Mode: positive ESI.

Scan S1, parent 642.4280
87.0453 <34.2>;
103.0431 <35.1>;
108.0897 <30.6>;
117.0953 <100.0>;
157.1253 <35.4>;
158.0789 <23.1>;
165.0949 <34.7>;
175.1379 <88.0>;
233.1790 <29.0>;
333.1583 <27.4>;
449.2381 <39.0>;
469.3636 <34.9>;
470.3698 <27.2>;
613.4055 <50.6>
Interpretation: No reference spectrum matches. No confident formula. By mass alone: 87.0453 C4H7O2+. RT = 7.5 min

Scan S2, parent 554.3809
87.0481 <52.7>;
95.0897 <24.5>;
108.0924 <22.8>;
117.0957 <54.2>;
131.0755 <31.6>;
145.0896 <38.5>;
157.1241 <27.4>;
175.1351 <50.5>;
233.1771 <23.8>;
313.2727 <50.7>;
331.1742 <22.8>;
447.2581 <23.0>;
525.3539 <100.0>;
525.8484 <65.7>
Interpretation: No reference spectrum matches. No confident formula. RT = 7.6 min

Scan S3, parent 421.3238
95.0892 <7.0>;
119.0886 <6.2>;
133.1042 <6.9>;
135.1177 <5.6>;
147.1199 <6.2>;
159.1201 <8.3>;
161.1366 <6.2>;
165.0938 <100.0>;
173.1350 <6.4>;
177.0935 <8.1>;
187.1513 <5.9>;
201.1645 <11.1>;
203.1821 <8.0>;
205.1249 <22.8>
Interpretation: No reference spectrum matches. No confident formula. By mass alone: 135.1177 C10H15+. RT = 7.7 min

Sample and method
Source: Mus musculus
MS platform: impact
Latitude and longitude as deposited: 32.84 N, 117.26 W
Material: feces
Treatment: Trypanosoma cruzi infection (CL+Luc)
Infection phase: post
Extract: 50% methanol
Method: LC-MS C18 positive ESI, maXis Impact
Health: Chagas disease (infected)
Time: day 7 post-infection
